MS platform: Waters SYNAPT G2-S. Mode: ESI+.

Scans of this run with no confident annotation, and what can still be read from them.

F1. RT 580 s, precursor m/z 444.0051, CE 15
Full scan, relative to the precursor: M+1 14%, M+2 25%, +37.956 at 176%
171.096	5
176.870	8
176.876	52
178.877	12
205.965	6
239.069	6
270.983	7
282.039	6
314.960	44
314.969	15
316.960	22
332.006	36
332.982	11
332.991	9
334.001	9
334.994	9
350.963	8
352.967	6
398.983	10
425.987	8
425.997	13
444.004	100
Precursor loses H2O to 425.997.

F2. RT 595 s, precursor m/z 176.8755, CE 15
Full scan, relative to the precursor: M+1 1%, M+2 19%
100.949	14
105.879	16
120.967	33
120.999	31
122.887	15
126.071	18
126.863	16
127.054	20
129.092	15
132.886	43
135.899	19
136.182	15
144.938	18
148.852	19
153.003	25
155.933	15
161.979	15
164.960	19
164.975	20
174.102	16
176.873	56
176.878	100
Precursor loses CO2 to 132.886.

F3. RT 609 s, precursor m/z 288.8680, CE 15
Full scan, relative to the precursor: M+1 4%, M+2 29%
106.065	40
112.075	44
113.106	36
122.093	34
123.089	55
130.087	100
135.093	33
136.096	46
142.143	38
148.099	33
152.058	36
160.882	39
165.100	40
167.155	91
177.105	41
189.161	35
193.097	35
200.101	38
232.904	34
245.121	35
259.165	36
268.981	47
Not annotated.

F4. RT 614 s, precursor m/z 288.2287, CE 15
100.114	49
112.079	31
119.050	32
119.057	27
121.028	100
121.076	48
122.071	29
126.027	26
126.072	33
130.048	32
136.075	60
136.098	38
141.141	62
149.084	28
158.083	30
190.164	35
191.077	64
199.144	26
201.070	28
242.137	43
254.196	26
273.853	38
By mass alone: 136.098 C5H14NO3+. The spectrum may be mixed.

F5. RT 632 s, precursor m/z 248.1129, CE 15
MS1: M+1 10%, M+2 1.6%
101.073	2
102.861	2
102.937	3
103.038	6
118.834	6
129.075	2
129.081	7
144.102	100	C7H14NO2+
145.107	5
162.076	3
162.117	5
180.000	2
185.066	2
204.123	8	C9H18NO4+ (loss of CO2)
235.201	3
248.112	18	precursor
Ion formula probably C10H18NO6+.
Ranked candidates for C10H17NO6 [M+H]+: Malonylcarnitine, C[N+](C)(C)CC(CC(=O)[O-])OC(=O)CC(=O)O: 0.20; 4-(2-carboxyacetyl)oxy-2-(propylamino)butanoic acid, CCCNC(CCOC(=O)CC(=O)O)C(=O)O: 0.04; not listed: 0.76

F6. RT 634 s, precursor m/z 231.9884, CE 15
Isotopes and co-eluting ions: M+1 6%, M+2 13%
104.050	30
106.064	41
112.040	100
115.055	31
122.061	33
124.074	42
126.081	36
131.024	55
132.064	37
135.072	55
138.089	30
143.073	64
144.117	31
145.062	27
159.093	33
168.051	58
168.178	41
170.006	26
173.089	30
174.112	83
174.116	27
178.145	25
Unassigned.

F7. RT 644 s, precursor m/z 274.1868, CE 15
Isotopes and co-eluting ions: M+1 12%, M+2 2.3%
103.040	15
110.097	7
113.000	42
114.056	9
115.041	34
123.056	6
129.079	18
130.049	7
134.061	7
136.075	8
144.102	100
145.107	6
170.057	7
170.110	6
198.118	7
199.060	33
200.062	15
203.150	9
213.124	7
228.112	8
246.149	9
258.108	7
No annotation.

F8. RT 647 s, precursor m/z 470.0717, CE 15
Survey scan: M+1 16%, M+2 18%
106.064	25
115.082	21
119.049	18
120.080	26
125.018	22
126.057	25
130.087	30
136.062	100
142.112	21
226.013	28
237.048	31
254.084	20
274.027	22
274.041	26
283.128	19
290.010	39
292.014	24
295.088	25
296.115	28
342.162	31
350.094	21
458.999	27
Precursor loses C6H12O6 to 290.010. By mass alone: 130.087 C6H12NO2+.

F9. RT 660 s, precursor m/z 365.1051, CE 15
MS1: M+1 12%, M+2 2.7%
109.053	1
111.056	1
111.087	1
116.108	1
138.055	1
147.178	1
168.947	1
173.095	2
203.053	7	C6H12NaO6+
240.090	1
240.195	1
241.150	1
241.158	5
296.921	1
305.086	11
306.091	1
324.191	2
341.884	1
347.089	2
348.057	1
352.185	1
365.106	100	precursor
Ion formula probably C12H22NaO11+.

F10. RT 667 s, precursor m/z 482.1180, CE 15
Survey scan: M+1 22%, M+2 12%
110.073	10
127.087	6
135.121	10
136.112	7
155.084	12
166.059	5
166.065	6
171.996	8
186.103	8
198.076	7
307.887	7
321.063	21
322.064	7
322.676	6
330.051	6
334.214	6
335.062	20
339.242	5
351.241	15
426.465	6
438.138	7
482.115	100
By mass alone: 136.112 C9H14N+, 127.087 C6H11N2O+.

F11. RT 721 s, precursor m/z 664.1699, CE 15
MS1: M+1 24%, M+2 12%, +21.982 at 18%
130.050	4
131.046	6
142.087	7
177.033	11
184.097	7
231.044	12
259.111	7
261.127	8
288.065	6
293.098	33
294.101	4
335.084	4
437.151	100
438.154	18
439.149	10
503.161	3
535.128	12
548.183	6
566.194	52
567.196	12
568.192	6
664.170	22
Precursor loses H3PO4 to 566.194, C5H7NO3 to 535.128. By mass alone: 142.087 C7H12NO2+.

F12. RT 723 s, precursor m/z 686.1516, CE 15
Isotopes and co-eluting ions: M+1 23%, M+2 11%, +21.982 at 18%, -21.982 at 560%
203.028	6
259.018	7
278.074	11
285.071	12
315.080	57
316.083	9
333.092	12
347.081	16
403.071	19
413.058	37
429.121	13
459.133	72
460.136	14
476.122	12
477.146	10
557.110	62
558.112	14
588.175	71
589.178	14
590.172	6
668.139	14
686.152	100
Precursor loses H3PO4 to 588.175, C5H7NO3 to 557.110.

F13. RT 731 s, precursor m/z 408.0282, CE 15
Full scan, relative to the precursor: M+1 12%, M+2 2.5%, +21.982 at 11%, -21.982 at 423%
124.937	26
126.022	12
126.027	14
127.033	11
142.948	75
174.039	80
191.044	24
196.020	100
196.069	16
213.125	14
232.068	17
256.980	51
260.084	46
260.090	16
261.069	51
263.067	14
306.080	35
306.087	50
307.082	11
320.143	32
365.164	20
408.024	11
Unknown.

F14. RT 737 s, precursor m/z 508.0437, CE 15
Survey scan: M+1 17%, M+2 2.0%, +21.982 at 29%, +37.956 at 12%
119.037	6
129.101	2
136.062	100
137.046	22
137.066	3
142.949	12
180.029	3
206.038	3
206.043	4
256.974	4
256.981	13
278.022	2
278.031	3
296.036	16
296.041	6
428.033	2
By mass alone: 137.046 C5H5N4O+.

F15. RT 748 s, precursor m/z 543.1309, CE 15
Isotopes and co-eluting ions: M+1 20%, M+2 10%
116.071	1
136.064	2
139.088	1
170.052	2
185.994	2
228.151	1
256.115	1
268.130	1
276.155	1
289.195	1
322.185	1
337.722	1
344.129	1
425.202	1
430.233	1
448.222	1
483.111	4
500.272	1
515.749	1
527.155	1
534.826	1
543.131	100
Ranked ion formulas (unconfirmed): C29H26F2KN2O2S+ (score 0.14, explains 67%). Precursor loses C2H4O2 to 483.111. By mass alone: 139.088 C7H11N2O+, 116.071 C5H10NO2+.

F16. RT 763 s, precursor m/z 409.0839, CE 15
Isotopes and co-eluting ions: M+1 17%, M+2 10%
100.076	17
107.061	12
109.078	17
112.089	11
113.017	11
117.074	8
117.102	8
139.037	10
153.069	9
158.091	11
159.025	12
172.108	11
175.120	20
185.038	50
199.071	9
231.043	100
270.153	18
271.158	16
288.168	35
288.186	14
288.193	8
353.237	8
By mass alone: 172.108 C7H14N3O2+, 117.102 C5H13N2O+, 107.061 C6H7N2+, 100.076 C5H10NO+.

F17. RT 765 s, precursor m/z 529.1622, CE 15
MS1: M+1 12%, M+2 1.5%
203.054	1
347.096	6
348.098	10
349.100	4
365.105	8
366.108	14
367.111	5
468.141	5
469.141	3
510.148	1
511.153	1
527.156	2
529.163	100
Ion formula probably C18H32NaO16+. The selected precursor is its M+2 isotope peak.

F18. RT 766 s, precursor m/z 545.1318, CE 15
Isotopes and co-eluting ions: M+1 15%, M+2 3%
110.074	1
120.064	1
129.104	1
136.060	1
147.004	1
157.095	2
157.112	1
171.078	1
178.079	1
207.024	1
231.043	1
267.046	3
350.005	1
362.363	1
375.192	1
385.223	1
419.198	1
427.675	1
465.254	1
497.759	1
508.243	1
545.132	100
Not annotated.

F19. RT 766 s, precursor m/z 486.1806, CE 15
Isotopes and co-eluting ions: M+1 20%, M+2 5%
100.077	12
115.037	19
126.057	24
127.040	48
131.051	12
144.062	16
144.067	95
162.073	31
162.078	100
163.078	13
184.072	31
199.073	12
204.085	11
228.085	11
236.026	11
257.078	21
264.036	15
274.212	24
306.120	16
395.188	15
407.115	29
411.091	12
Precursor loses C6H12O6 to 306.120, C12H20O10 to 162.078. By mass alone: 127.040 C6H7O3+.

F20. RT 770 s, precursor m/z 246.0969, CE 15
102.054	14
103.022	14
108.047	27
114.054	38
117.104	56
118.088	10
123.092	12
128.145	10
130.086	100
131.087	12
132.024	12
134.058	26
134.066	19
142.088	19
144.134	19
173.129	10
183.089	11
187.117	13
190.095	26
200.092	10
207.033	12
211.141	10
Ion formula probably C10H16NO6+. The spectrum may be mixed.

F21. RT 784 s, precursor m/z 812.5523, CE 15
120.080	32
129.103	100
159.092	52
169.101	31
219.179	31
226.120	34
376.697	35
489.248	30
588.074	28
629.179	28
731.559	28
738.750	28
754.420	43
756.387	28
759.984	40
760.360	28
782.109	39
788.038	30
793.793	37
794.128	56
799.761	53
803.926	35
By mass alone: 169.101 C13H13+, 159.092 C10H11N2+, 129.103 C6H13N2O+. Commonly read as 159.092 (tryptophan immonium), though other structures fit. The spectrum may be mixed.

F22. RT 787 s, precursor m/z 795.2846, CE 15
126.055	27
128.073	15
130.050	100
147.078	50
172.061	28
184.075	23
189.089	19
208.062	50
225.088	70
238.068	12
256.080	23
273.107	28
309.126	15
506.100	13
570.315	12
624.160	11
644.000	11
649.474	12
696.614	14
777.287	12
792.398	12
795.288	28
By mass alone: 130.050 C5H8NO3+, 126.055 C6H8NO2+. The spectrum may be mixed.
